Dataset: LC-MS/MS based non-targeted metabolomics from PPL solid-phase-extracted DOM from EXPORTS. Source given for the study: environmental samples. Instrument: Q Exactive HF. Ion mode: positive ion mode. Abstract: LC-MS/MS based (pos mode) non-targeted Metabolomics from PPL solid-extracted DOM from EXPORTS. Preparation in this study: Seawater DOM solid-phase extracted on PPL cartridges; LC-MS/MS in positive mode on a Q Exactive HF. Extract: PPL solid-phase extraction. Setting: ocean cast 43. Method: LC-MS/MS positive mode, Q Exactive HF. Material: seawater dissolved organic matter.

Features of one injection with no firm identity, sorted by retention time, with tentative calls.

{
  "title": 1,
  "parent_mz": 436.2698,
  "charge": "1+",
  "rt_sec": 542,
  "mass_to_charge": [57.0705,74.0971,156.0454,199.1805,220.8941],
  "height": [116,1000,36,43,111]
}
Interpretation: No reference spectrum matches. Candidate ion formulas, none certain: C24H38NO6+ (score 0.71, explains 74%). Fragments with one fitting formula: 74.0971 C4H12N+, 57.0705 C4H9+.

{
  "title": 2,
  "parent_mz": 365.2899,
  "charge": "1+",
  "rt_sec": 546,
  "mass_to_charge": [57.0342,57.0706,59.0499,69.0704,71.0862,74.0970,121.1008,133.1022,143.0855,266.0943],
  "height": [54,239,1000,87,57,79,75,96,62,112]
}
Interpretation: C19H41O6+; most likely C19H40O6 as [M+H]+. No structure assigned. Likely class: Organooxygen compounds.
Structure candidates for C19H40O6 [M+H]+, most likely first: 5,8,11,14-tetramethyl-4,7,10,13,16-pentaoxaicosan-2-ol, CCCCOCC(C)OCC(C)OCC(C)OCC(C)OCC(C)O (18%); CCCCOC(C)COC(C)COC(C)COC(C)COC(C)CO (8%); something else (74%)
Peaks: 143.0855 = C11H11+; 133.1022 = C10H13+; 121.1008 = C9H13+; 71.0862 = C5H11+; 69.0704 = C5H9+; 59.0499 = C3H7O+; 57.0706 = C4H9+; 57.0342 = C3H5O+

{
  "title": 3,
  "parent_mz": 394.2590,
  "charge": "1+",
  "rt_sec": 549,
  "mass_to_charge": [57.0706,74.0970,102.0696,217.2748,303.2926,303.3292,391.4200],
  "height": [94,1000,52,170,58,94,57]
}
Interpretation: Ion formula C22H36NO5+; adduct and structure open. A better scan would help confirm this.
Peaks: 74.0970 = C4H12N+; 57.0706 = C4H9+

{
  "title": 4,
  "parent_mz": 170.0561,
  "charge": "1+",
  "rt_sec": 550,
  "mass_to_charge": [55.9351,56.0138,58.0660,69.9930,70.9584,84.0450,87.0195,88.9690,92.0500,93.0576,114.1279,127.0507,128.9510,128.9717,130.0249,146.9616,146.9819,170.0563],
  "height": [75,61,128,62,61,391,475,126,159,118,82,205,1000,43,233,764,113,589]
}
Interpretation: Tentative composition C6H8N3O3+.

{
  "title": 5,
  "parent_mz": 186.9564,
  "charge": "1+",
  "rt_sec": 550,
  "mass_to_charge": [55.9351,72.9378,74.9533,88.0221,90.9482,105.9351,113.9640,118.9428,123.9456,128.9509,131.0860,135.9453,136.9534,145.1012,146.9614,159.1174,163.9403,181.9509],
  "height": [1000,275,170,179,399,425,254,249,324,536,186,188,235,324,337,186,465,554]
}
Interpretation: Reads as inorganic or metal-containing ion.

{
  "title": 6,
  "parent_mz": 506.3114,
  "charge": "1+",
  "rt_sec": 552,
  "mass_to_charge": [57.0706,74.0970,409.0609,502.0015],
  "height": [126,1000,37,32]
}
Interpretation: Tentative composition C28H44NO7+.
Peaks: 74.0970 = C4H12N+; 57.0706 = C4H9+

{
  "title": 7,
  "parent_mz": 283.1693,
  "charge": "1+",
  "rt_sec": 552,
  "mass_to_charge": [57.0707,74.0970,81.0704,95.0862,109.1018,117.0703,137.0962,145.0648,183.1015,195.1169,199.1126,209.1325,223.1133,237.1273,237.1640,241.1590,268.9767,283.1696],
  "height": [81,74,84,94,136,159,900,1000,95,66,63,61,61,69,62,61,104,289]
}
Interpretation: C19H23O2+; most likely C19H22O2 as [M+H]+. No structure assigned.
Peaks: 283.1696 = C19H23O2+ (precursor); 241.1590 = C17H21O+ (loss of C2H2O); 237.1640 = C18H21+ (loss of CH2O2); 237.1273 = C17H17O+ (loss of C2H6O); 223.1133 = C16H15O+ (loss of C3H8O); 209.1325 = C16H17+ (loss of C3H6O2); 199.1126 = C14H15O+ (loss of C5H8O); 195.1169 = C15H15+ (loss of C4H8O2); 145.0648 = C10H9O+; 137.0962 = C9H13O+; 117.0703 = C9H9+; 109.1018 = C8H13+; 95.0862 = C7H11+; 81.0704 = C6H9+; 57.0707 = C4H9+

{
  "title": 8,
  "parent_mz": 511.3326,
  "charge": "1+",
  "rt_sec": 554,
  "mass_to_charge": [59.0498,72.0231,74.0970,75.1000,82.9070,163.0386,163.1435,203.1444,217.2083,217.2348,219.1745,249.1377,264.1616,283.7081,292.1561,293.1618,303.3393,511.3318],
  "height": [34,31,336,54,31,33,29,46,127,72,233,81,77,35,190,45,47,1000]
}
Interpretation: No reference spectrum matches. No confident formula. Fragments with one fitting formula: 74.0970 C4H12N+, 59.0498 C3H7O+.

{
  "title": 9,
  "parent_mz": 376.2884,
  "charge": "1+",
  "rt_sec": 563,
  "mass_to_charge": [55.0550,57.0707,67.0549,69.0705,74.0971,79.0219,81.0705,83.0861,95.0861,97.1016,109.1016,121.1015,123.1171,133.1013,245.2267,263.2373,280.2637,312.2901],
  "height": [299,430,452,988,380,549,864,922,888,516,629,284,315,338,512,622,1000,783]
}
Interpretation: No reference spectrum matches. No confident formula. Fragments with one fitting formula: 133.1013 C10H13+, 123.1171 C9H15+, 121.1015 C9H13+, 109.1016 C8H13+, 97.1016 C7H13+, 95.0861 C7H11+, 83.0861 C6H11+, 81.0705 C6H9+, 74.0971 C4H12N+, 69.0705 C5H9+, 67.0549 C5H7+.

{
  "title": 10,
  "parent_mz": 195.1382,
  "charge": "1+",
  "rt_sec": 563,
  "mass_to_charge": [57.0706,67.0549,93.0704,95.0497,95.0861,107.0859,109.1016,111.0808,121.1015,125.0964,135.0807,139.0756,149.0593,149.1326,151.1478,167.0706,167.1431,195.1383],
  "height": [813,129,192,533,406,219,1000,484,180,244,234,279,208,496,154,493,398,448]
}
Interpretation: C12H19O2+; most likely C12H18O2 as [M+H]+. No structure assigned.
Peaks: 195.1383 = C12H19O2+ (precursor); 167.1431 = C11H19O+ (loss of CO); 151.1478 = C11H19+ (loss of CO2); 149.1326 = C11H17+ (loss of CH2O2); 139.0756 = C8H11O2+ (loss of C4H8); 135.0807 = C9H11O+ (loss of C3H8O); 125.0964 = C8H13O+ (loss of C4H6O); 121.1015 = C9H13+ (loss of C3H6O2); 111.0808 = C7H11O+ (loss of C5H8O); 109.1016 = C8H13+ (loss of C4H6O2); 107.0859 = C8H11+ (loss of C4H8O2); 95.0861 = C7H11+; 95.0497 = C6H7O+; 93.0704 = C7H9+; 67.0549 = C5H7+; 57.0706 = C4H9+

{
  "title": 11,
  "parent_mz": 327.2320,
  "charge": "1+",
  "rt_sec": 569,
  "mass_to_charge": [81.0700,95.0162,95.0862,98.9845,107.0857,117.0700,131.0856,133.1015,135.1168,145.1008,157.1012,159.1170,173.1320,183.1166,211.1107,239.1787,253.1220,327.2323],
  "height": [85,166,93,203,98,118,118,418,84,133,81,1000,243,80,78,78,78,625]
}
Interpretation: C22H31O2+; most likely C22H30O2 as [M+H]+. No structure assigned. Likely class: Prenol lipids.
Structure candidates for C22H30O2 [M+H]+, most likely first: CC(C)c1ccc2c(c1)CCC1C(C)(C=CC(=O)O)CCCC21C (32%); C=Cc1cc2c(cc1C(C)C)CCC1C(C)(C(=O)O)CCCC21C (17%); something else (51%)
Peaks: 327.2323 = C22H31O2+ (precursor); 183.1166 = C14H15+; 159.1170 = C12H15+; 157.1012 = C12H13+; 145.1008 = C11H13+; 135.1168 = C10H15+; 133.1015 = C10H13+; 131.0856 = C10H11+; 117.0700 = C9H9+; 107.0857 = C8H11+; 95.0862 = C7H11+; 81.0700 = C6H9+

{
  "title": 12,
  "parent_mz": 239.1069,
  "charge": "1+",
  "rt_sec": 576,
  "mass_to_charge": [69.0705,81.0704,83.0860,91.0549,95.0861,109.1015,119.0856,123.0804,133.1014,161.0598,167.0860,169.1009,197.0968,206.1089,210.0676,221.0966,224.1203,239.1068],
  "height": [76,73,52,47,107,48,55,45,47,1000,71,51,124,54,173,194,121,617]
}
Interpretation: C16H15O2+; most likely C16H14O2 as [M+H]+. No structure assigned.
Peaks: 239.1068 = C16H15O2+ (precursor); 221.0966 = C16H13O+ (loss of H2O); 210.0676 = C14H10O2+•; 197.0968 = C14H13O+ (loss of C2H2O); 169.1009 = C13H13+ (loss of C3H2O2); 167.0860 = C13H11+ (loss of C3H4O2); 161.0598 = C10H9O2+ (loss of C6H6); 123.0804 = C8H11O+; 119.0856 = C9H11+; 91.0549 = C7H7+; 81.0704 = C6H9+; 69.0705 = C5H9+

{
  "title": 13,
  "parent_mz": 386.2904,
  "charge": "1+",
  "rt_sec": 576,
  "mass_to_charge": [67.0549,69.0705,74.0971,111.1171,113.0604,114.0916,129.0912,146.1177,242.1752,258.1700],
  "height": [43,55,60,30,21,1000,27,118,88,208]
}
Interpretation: C21H40NO5+; most likely C21H39NO5 as [M+H]+. No structure assigned. Likely class: Fatty Acyls.
Peaks: 258.1700 = C13H24NO4+; 242.1752 = C13H24NO3+; 146.1177 = C7H16NO2+; 114.0916 = C6H12NO+; 74.0971 = C4H12N+; 69.0705 = C5H9+; 67.0549 = C5H7+

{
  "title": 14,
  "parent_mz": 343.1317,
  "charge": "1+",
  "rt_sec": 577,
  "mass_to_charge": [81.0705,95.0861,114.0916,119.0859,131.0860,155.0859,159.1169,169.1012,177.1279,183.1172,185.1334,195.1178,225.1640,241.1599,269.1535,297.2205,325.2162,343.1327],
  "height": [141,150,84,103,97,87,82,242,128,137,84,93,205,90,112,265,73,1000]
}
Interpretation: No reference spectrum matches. No confident formula. Fragments with one fitting formula: 155.0859 C12H11+, 131.0860 C10H11+, 119.0859 C9H11+, 114.0916 C6H12NO+, 95.0861 C7H11+, 81.0705 C6H9+.

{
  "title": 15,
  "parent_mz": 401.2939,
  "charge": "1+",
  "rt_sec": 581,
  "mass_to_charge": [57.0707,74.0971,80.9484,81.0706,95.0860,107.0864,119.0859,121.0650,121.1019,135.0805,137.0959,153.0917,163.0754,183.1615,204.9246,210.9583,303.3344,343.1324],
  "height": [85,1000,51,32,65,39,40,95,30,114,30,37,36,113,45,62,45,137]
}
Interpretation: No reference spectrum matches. No confident formula. Fragments with one fitting formula: 135.0805 C9H11O+, 121.0650 C8H9O+, 95.0860 C7H11+, 74.0971 C4H12N+.

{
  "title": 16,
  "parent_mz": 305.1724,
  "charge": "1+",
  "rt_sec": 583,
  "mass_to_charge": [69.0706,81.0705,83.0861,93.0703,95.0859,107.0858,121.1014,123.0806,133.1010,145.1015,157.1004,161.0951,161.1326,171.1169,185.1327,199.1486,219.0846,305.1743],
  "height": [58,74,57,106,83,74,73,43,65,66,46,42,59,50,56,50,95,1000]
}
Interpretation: C16H26NaO4+; most likely C16H26O4 as [M+Na]+. No structure assigned. Another ion of the same compound would help confirm this.
Peaks: 305.1743 = C16H26NaO4+ (precursor); 199.1486 = C15H19+; 185.1327 = C14H17+; 171.1169 = C13H15+; 161.1326 = C12H17+; 161.0951 = C9H14NaO+; 145.1015 = C11H13+; 133.1010 = C10H13+; 123.0806 = C8H11O+; 121.1014 = C9H13+; 107.0858 = C8H11+; 95.0859 = C7H11+; 93.0703 = C7H9+; 83.0861 = C6H11+; 81.0705 = C6H9+; 69.0706 = C5H9+

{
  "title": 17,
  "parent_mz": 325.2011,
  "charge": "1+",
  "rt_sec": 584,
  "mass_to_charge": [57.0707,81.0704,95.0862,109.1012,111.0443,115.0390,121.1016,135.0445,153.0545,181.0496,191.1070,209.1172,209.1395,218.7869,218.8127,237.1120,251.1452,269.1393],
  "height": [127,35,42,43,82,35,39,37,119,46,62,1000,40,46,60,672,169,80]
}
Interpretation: C18H29O5+; most likely C18H28O5 as [M+H]+. No structure assigned.
Peaks: 269.1393 = C14H21O5+ (loss of C4H8); 237.1120 = C13H17O4+ (loss of C5H12O); 209.1395 = C9H21O5+; 209.1172 = C12H17O3+; 191.1070 = C12H15O2+; 181.0496 = C9H9O4+; 153.0545 = C8H9O3+; 111.0443 = C6H7O2+; 109.1012 = C8H13+; 95.0862 = C7H11+; 57.0707 = C4H9+

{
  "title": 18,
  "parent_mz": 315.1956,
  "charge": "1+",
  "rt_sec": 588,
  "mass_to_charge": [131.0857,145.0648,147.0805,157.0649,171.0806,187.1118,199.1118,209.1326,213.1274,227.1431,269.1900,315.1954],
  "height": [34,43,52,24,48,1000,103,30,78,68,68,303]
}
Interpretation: [M+H]+ of C20H26O3; best candidate, uncertain: CC(C)c1ccc2c(c1)C(=O)CC1C(C)(C(=O)O)CCCC21C. Likely class: Prenol lipids.
Structure candidates for C20H26O3 [M+H]+, most likely first: CC(C)c1ccc2c(c1)C(=O)CC1C(C)(C(=O)O)CCCC21C (68%); CC(C)c1ccc2c(c1)C(=O)CC1C(C)(C)CCCC21C(=O)O (6%); CC(C)c1ccc2c(c1)C(=O)CC1C(C)(OC=O)CCCC21C (5%); CC(C)c1ccc2c(c1)CC(=O)C1C(C)(C(=O)O)CCCC21C (4%); CC(C)c1ccc2c(c1)C(=O)CC1(C)C(C(=O)O)CCCC21C (4%); something else (13%)
Peaks: 315.1954 = C20H27O3+ (precursor); 227.1431 = C16H19O+ (loss of C4H8O2); 213.1274 = C15H17O+; 199.1118 = C14H15O+; 187.1118 = C13H15O+; 171.0806 = C12H11O+; 147.0805 = C10H11O+; 145.0648 = C10H9O+

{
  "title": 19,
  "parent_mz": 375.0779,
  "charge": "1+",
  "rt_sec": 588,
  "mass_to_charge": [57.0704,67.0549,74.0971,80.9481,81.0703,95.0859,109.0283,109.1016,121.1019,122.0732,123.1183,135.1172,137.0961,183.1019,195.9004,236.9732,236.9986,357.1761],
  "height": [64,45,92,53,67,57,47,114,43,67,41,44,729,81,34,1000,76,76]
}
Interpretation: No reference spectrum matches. Candidate ion formulas, none certain: C18H17Cl2N4O+ (score 0.32, explains 85%). Fragments with one fitting formula: 137.0961 C9H13O+, 109.1016 C8H13+, 95.0859 C7H11+, 81.0703 C6H9+, 74.0971 C4H12N+, 57.0704 C4H9+.

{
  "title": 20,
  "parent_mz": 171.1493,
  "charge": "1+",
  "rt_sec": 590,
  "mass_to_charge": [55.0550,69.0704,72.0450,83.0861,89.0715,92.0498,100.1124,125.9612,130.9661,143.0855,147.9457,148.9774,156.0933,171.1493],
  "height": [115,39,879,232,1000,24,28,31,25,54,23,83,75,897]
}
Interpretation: C9H19N2O+; most likely C9H18N2O as [M+H]+. No structure assigned.
Structure candidates for C9H18N2O [M+H]+, most likely first: 3-Cyclohexyl-1,1-dimethylurea, CN(C)C(=O)NC1CCCCC1 (14%); something else (86%)
Peaks: 171.1493 = C9H19N2O+ (precursor); 89.0715 = C3H9N2O+ (loss of C6H10); 83.0861 = C6H11+ (loss of C3H8N2O); 72.0450 = C3H6NO+ (loss of C6H13N); 55.0550 = C4H7+

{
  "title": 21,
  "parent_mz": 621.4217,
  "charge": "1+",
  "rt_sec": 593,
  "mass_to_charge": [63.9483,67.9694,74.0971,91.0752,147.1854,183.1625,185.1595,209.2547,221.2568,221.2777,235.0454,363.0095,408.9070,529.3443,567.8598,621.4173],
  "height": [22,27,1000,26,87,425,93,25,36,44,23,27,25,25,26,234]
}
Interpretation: Tentative composition C32H61O11+. Another ion of the same compound would help confirm this. Some main peaks are unassigned, so the spectrum may be mixed.

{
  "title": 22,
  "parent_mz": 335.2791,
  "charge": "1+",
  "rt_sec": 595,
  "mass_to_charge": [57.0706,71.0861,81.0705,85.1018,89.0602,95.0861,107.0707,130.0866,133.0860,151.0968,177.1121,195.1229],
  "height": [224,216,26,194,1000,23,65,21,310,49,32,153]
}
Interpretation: Tentatively 2-[2-[2-(2-decoxyethoxy)ethoxy]ethoxy]ethanol, CCCCCCCCCCOCCOCCOCCOCCO or a related isomer (C18H38O5, [M+H]+). Likely class: Organooxygen compounds.
Structure candidates for C18H38O5 [M+H]+, most likely first: 2-[2-[2-(2-decoxyethoxy)ethoxy]ethoxy]ethanol, CCCCCCCCCCOCCOCCOCCOCCO (70%); something else (30%)
Peaks: 195.1229 = C8H19O5+; 151.0968 = C6H15O4+; 107.0707 = C4H11O3+; 85.1018 = C6H13+; 71.0861 = C5H11+; 57.0706 = C4H9+

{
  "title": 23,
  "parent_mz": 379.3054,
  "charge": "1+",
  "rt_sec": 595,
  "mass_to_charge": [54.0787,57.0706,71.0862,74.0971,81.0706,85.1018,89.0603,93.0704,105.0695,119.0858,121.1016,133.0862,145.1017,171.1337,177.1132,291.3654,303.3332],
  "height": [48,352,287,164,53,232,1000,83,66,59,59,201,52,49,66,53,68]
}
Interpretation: Tentatively 2-[2-[2-[2-(2-decoxyethoxy)ethoxy]ethoxy]ethoxy]ethanol, CCCCCCCCCCOCCOCCOCCOCCOCCO or a related isomer (C20H42O6, [M+H]+). Likely class: Organooxygen compounds.
Structure candidates for C20H42O6 [M+H]+, most likely first: 2-[2-[2-[2-(2-decoxyethoxy)ethoxy]ethoxy]ethoxy]ethanol, CCCCCCCCCCOCCOCCOCCOCCOCCO (67%); something else (33%)
Peaks: 177.1132 = C8H17O4+; 145.1017 = C11H13+; 133.0862 = C6H13O3+; 121.1016 = C9H13+; 119.0858 = C9H11+; 105.0695 = C8H9+; 93.0704 = C7H9+; 89.0603 = C4H9O2+; 85.1018 = C6H13+; 81.0706 = C6H9+; 71.0862 = C5H11+; 57.0706 = C4H9+

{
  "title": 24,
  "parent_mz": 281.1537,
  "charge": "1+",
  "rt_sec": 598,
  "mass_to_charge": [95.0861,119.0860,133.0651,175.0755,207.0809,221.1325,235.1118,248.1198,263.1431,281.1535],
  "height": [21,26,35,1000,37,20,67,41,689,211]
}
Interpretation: C19H21O2+; most likely C19H20O2 as [M+H]+. No structure assigned.
Peaks: 281.1535 = C19H21O2+ (precursor); 263.1431 = C19H19O+ (loss of H2O); 235.1118 = C17H15O+ (loss of C2H6O); 175.0755 = C11H11O2+

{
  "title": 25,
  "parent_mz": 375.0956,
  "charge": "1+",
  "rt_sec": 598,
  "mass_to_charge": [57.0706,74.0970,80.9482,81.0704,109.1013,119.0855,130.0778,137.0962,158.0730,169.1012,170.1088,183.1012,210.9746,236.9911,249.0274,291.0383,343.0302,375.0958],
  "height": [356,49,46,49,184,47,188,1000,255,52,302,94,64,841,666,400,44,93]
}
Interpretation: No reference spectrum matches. No confident formula. Fragments with one fitting formula: 137.0962 C9H13O+, 109.1013 C8H13+.
